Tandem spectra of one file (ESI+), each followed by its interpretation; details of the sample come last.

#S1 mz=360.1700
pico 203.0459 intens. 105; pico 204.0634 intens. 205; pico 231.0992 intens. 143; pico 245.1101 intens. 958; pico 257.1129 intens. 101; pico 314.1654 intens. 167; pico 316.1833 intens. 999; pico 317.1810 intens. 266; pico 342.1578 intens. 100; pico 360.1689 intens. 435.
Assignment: Tentatively Enrofloxacin, CCN1CCN(c2cc3c(cc2F)c(=O)c(C(=O)O)cn3C2CC2)CC1 (C19H22FN3O3, [M+H]+). Class: Quinolines and derivatives. Confidence 0.58. Elutes at 216 s.
Peak formulas, by exact mass: 203.0459 = C10H7N2O3+; 204.0634 = C11H10NO3+; 245.1101 = C14H14FN2O+; 314.1654 = C18H21FN3O+; 316.1833 = C18H23FN3O+; 342.1578 = C19H21FN3O2+; 360.1689 = C19H23FN3O3+ precursor
Candidates for C19H22FN3O3 [M+H]+, with the chance of each: 0.58 Enrofloxacin, CCN1CCN(c2cc3c(cc2F)c(=O)c(C(=O)O)cn3C2CC2)CC1; 0.24 Grepafloxacin, Cc1c(F)c(N2CCNC(C)C2)cc2c1c(=O)c(C(=O)O)cn2C1CC1; 0.18 none of these

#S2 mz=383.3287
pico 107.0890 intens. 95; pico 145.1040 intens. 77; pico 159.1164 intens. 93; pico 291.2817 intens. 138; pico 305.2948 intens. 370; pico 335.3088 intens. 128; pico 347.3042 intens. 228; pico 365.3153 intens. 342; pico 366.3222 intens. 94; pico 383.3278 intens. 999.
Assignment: Best ion formula, uncertain: C27H43O+. Possibly formed in the source. Elutes at 317 s.

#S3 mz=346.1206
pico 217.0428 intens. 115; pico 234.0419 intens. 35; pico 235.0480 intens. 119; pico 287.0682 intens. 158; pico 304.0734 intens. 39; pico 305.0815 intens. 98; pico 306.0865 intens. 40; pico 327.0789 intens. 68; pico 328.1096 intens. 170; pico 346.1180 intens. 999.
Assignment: Tentatively 3-oxociprofloxacin, O=C1CN(c2cc3c(cc2F)c(=O)c(C(=O)O)cn3C2CC2)CCN1 (C17H16FN3O4, [M+H]+). Class: Quinolines and derivatives. This scan alone may not settle the call. Confidence 0.64. Elutes at 215 s.
Peak formulas, by exact mass: 287.0682 = C16H12FO4+; 304.0734 = C14H11FN3O4+; 328.1096 = C17H15FN3O3+; 346.1180 = C17H17FN3O4+ precursor
Candidates for C17H16FN3O4 [M+H]+, with the chance of each: 0.64 3-oxociprofloxacin, O=C1CN(c2cc3c(cc2F)c(=O)c(C(=O)O)cn3C2CC2)CCN1; 0.36 none of these

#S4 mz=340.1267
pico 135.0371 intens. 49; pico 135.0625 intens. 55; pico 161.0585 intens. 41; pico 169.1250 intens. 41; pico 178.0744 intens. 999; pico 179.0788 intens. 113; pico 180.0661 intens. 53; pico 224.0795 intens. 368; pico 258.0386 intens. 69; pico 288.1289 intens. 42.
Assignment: Mass differences fit C6H10O5 to 178.0744. Formula candidates: C11H23N3O7P+, score 0.08. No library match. Elutes at 87 s.

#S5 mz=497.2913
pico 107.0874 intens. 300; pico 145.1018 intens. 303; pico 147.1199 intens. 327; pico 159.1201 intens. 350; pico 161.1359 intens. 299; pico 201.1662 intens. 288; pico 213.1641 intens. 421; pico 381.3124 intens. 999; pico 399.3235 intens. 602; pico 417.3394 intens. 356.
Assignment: Composition C27H45O6S+; not identified further. Class: Steroids and steroid derivatives. Confidence 1.00. Elutes at 278 s.
Peak formulas, by exact mass: 145.1018 = C11H13+; 147.1199 = C8H19S+; 159.1201 = C9H19S+; 161.1359 = C9H21S+; 201.1662 = C12H25S+; 213.1641 = C16H21+; 399.3235 = C27H43O2+; 417.3394 = C27H45O3+

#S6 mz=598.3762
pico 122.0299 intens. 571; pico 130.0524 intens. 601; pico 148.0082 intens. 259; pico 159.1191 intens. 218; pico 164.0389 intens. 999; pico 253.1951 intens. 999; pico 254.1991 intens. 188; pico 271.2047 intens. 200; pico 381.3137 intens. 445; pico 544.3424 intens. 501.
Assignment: Mass differences fit 3 H2O to 544.3424. Formula: undetermined. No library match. Elutes at 303 s.

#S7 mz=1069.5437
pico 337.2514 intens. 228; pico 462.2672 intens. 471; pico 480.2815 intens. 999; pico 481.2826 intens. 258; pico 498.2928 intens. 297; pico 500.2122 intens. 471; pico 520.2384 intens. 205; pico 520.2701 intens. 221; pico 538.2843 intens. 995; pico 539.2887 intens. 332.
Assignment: Best ion formula, uncertain: C52H90KN2O14S2+. Another ion of the same compound would help confirm this. Confidence 0.83. Elutes at 259 s.

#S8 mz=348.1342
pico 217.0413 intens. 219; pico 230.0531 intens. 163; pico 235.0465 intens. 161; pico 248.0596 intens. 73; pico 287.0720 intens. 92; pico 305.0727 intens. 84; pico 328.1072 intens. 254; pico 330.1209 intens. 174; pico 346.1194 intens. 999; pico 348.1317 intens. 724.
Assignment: Composition C17H19FN3O4+; not identified further. This scan alone may not settle the call. Elutes at 214 s.

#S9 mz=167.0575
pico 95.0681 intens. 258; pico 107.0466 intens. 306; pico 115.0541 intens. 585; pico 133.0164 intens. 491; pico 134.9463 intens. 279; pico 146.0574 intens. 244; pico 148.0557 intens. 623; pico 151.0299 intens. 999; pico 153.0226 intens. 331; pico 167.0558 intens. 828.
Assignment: Best ion formula, uncertain: C6H7N4O2+. This scan alone may not settle the call. Some main peaks are unassigned, so the spectrum may be mixed. Elutes at 188 s.

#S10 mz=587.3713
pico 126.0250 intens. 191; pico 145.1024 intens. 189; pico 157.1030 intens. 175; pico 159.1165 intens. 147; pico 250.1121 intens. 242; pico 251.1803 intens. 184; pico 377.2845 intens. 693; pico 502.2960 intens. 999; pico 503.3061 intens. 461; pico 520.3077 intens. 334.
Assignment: Best ion formula, uncertain: C30H55N2O7S+. Another ion of the same compound would help confirm this. Confidence 0.72. Elutes at 307 s.
Peak formulas, by exact mass: 145.1024 = C11H13+; 157.1030 = C9H17S+; 159.1165 = C12H15+; 250.1121 = C10H20NO4S+; 502.2960 = C29H44NO4S+; 520.3077 = C29H46NO5S+

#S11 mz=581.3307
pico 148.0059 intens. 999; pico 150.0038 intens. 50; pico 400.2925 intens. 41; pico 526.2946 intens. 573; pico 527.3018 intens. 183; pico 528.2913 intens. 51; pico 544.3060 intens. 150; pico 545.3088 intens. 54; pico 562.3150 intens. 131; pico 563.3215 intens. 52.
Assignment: Ion C29H51NNaO7S+, likely [M+Na]+ of C29H51NO7S; structure open. Class: Steroids and steroid derivatives. The selected precursor is its M+1 isotope peak. Confidence 0.92. Elutes at 294 s.

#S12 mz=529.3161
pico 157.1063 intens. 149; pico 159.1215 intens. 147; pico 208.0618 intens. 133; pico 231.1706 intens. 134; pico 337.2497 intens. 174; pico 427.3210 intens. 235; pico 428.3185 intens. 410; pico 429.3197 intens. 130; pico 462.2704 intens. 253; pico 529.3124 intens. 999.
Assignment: Formula: undetermined. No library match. Elutes at 312 s.

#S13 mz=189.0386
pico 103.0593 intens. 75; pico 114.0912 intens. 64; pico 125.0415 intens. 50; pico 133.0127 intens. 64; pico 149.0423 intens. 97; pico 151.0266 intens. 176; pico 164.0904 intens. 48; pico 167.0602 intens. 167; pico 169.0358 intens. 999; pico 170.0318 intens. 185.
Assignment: Best ion formula, uncertain: C6H6N4NaO2+. Another ion of the same compound would help confirm this. Some main peaks are unassigned, so the spectrum may be mixed. Elutes at 188 s.

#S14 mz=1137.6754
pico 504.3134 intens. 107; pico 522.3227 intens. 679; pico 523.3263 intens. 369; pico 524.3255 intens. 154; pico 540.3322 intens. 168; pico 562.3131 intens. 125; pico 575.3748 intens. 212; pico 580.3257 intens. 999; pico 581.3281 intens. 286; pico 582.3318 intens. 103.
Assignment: Best ion formula, uncertain: C58H102N2NaO14S2+. Some main peaks are unassigned, so the spectrum may be mixed. Elutes at 295 s.

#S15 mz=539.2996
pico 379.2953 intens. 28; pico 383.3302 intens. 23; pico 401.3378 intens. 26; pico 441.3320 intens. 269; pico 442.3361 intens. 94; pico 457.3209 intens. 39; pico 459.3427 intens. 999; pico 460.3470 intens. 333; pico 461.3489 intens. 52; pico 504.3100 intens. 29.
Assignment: Ion C27H48NaO7S+, likely [M+Na]+ of C27H48O7S; structure open. Class: Steroids and steroid derivatives. Confidence 0.85. Elutes at 321 s.
Peak formulas, by exact mass: 441.3320 = C27H46NaO3+; 459.3427 = C27H48NaO4+

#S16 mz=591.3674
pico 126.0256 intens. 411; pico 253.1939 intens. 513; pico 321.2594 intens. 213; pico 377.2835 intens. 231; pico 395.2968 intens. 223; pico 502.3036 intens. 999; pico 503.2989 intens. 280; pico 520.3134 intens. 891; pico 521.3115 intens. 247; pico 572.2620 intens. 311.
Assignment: Tentatively CC(CCC(O)C(C)C(=O)NCCS(=O)(=O)O)C1CCC2C3C(O)CC4CC(O)CCC4(C)C3CC(O)C12C (C29H51NO8S, [M+NH4]+). Class: Steroids and steroid derivatives. Confidence 0.56. Elutes at 265 s.
Peak formulas, by exact mass: 253.1939 = C19H25+; 503.2989 = C26H47O7S+; 520.3134 = C29H46NO5S+; 521.3115 = C26H49O8S+
Candidates for C29H51NO8S [M+NH4]+, with the chance of each: 0.56 CC(CCC(O)C(C)C(=O)NCCS(=O)(=O)O)C1CCC2C3C(O)CC4CC(O)CCC4(C)C3CC(O)C12C; 0.44 none of these

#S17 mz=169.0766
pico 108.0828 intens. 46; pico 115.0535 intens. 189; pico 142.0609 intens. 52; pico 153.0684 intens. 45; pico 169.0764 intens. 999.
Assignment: Best ion formula, uncertain: C11H9N2+. Confidence 0.55. Elutes at 155 s.
Peak formulas, by exact mass: 115.0535 = C9H7+; 169.0764 = C11H9N2+ precursor
Candidates for C11H8N2 [M+H]+, with the chance of each: 0.38 Norharman, c1ccc2c(c1)[nH]c1cnccc12; 0.05 Carboline, c1ccc2c(c1)[nH]c1ncccc12; 0.57 none of these

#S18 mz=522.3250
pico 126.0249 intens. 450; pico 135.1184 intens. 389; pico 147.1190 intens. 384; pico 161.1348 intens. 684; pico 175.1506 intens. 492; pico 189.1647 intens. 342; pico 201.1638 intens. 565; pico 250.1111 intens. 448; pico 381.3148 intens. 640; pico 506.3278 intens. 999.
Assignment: Best ion formula, uncertain: C29H48NO5S+. Confidence 0.62. Elutes at 318 s.
Peak formulas, by exact mass: 147.1190 = C8H19S+; 161.1348 = C9H21S+; 175.1506 = C10H23S+; 189.1647 = C14H21+; 201.1638 = C15H21+; 250.1111 = C10H20NO4S+

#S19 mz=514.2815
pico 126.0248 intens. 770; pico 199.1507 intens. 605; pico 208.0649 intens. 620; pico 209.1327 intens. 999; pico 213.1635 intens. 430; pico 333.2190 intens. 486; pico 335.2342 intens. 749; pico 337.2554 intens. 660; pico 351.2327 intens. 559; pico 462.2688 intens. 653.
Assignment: Best ion formula, uncertain: C26H44NO7S+. Class: Steroids and steroid derivatives. Confidence 0.88. Elutes at 232 s.
Peak formulas, by exact mass: 199.1507 = C12H23S+; 208.0649 = C7H14NO4S+; 209.1327 = C16H17+; 213.1635 = C16H21+; 333.2190 = C24H29O+; 335.2342 = C24H31O+

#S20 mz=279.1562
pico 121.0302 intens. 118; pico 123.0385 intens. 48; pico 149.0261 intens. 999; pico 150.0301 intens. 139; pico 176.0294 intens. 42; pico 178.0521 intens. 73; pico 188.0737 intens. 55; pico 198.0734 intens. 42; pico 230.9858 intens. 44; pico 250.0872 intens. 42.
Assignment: Best ion formula, uncertain: C16H23O4+. This scan alone may not settle the call. Some main peaks are unassigned, so the spectrum may be mixed. Elutes at 69 s.

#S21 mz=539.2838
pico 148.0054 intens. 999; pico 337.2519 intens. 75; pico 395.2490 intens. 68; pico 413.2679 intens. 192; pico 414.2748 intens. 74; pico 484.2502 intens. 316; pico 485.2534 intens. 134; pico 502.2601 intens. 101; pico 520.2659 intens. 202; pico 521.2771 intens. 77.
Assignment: Tentatively Taurocholic acid, CC(CCC(=O)NCCS(=O)(=O)O)C1CCC2C3C(O)CC4CC(O)CCC4(C)C3CC(O)C12C or a related isomer (C26H45NO7S, [M+Na]+). Class: Steroids and steroid derivatives. The selected precursor is its M+1 isotope peak. Confidence 0.69. Elutes at 253 s.

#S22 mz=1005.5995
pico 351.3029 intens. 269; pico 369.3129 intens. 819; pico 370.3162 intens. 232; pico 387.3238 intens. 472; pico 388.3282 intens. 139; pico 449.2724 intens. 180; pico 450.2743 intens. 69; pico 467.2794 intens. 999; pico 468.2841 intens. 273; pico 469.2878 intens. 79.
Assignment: Ion C52H93O14S2+, likely [2M+H]+ of C26H46O7S; structure open. Class: Steroids and steroid derivatives. Another ion of the same compound would help confirm this. Confidence 0.82. Elutes at 308 s.
Peak formulas, by exact mass: 351.3029 = C26H39+; 369.3129 = C26H41O+; 387.3238 = C26H43O2+

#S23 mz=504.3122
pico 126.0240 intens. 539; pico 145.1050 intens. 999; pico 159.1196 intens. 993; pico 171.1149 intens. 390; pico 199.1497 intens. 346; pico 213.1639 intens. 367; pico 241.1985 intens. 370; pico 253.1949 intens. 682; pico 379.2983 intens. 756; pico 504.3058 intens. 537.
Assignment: Formula: undetermined. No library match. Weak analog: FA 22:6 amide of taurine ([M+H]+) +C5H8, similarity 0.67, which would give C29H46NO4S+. Elutes at 290 s.

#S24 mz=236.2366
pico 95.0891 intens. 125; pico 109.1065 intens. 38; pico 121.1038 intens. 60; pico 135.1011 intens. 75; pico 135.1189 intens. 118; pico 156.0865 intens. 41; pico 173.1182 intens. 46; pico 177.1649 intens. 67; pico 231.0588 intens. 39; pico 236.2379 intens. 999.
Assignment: Mass differences fit C3H9N to 177.1649. Formula: undetermined. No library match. Elutes at 195 s.

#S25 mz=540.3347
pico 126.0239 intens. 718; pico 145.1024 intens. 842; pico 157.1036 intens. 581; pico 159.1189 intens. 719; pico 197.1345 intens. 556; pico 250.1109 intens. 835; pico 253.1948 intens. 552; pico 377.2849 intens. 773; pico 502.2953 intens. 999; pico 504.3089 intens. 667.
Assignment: Composition C29H50NO6S+; not identified further. Class: Steroids and steroid derivatives. Confidence 0.97. Elutes at 303 s.
Peak formulas, by exact mass: 145.1024 = C11H13+; 157.1036 = C9H17S+; 159.1189 = C9H19S+; 197.1345 = C12H21S+; 250.1109 = C10H20NO4S+; 253.1948 = C19H25+; 504.3089 = C29H46NO4S+

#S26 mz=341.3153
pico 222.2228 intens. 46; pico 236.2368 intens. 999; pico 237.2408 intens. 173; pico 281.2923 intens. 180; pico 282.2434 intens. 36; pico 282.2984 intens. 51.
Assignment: Best ion formula, uncertain: C20H41N2O2+. Confidence 0.89. Elutes at 196 s.
Peak formulas, by exact mass: 222.2228 = C15H28N+; 236.2368 = C16H30N+; 281.2923 = C18H37N2+

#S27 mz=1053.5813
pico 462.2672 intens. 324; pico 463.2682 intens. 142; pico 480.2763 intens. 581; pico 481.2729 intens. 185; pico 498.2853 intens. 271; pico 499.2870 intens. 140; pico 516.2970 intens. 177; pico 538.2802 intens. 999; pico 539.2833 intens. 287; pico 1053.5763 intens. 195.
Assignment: Composition C52H90N2NaO14S2+; not identified further. Class: Steroids and steroid derivatives. Confidence 1.00. Elutes at 256 s.
Candidates for C26H45NO7S [2M+Na]+, with the chance of each: 0.30 Taurocholic acid, CC(CCC(=O)NCCS(=O)(=O)O)C1CCC2C3C(O)CC4CC(O)CCC4(C)C3CC(O)C12C; 0.05 taurohyocholic acid, CC(CCC(=O)NCCS(=O)(=O)O)C1CCC2C3C(O)C(O)C4CC(O)CCC4(C)C3CCC12C; 0.65 none of these

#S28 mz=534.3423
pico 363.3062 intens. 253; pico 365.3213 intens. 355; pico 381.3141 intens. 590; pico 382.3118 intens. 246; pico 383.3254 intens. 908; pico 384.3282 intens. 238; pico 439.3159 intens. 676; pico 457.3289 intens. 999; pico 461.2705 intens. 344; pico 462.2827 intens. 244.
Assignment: Composition C27H52NO7S+; not identified further. This scan alone may not settle the call. Elutes at 318 s.

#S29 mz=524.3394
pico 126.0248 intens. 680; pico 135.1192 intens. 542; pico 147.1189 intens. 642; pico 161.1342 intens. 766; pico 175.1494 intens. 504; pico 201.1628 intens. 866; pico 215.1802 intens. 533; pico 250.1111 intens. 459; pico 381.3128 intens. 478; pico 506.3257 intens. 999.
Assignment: Tentatively 3alpha,7alpha-dihydroxy-5beta-cholestan-26-oyl taurine, CC(CCCC(C)C1CCC2C3C(O)CC4CC(O)CCC4(C)C3CCC12C)C(=O)NCCS(=O)(=O)O or a related isomer (C29H51NO6S, [M+H-H2O]+). Class: Steroids and steroid derivatives. Confidence 0.51. Elutes at 321 s.
Peak formulas, by exact mass: 147.1189 = C8H19S+; 161.1342 = C9H21S+; 175.1494 = C13H19+; 201.1628 = C15H21+; 215.1802 = C16H23+; 250.1111 = C10H20NO4S+; 381.3128 = C27H41O+; 506.3257 = C29H48NO4S+
Candidates for C29H51NO6S [M+H-H2O]+, with the chance of each: 0.41 3alpha,7alpha-dihydroxy-5beta-cholestan-26-oyl taurine, CC(CCCC(C)C1CCC2C3C(O)CC4CC(O)CCC4(C)C3CCC12C)C(=O)NCCS(=O)(=O)O; 0.59 none of these

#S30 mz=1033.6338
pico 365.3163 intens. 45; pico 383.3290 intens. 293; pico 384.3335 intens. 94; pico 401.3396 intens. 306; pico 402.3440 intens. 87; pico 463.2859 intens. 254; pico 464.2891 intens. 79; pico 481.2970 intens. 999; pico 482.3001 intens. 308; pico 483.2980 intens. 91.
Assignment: Best ion formula, uncertain: C54H97O14S2+. Class: Steroids and steroid derivatives. Confidence 0.83. Elutes at 324 s.
Peak formulas, by exact mass: 365.3163 = C27H41+; 383.3290 = C27H43O+; 401.3396 = C27H45O2+

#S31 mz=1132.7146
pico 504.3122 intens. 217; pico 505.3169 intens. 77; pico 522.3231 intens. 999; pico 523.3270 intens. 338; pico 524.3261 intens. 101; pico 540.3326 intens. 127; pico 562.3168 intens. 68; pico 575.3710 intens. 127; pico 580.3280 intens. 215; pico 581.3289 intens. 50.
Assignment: Composition C58H106N3O14S2+; not identified further. Another ion of the same compound would help confirm this. Some main peaks are unassigned, so the spectrum may be mixed. Elutes at 292 s.

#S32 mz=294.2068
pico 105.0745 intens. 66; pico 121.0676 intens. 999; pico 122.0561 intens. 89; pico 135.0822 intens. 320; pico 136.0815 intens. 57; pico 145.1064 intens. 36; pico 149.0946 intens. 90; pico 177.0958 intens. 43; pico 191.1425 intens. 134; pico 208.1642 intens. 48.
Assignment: Best ion formula, uncertain: C17H28NO3+. Possibly formed in the source. Some main peaks are unassigned, so the spectrum may be mixed. Elutes at 311 s.

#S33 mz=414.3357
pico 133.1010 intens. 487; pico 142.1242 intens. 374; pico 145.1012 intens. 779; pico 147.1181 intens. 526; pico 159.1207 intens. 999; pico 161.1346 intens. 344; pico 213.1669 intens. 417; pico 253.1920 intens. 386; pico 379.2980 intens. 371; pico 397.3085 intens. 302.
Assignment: Best ion formula, uncertain: C27H44NO2+. Another ion of the same compound would help confirm this. Elutes at 313 s.

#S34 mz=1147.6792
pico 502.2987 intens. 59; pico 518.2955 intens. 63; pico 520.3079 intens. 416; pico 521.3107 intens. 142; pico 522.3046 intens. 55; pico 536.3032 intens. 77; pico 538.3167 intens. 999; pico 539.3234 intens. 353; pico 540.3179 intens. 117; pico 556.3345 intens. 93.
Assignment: Composition C58H103N2O16S2+; not identified further. Another ion of the same compound would help confirm this. Some main peaks are unassigned, so the spectrum may be mixed. Elutes at 272 s.

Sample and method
Source given for the study: animalia
Acquired on: maXis
Preparation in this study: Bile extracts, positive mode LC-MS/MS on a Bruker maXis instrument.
Method: positive mode LC-MS/MS, maXis
Material: bile
Data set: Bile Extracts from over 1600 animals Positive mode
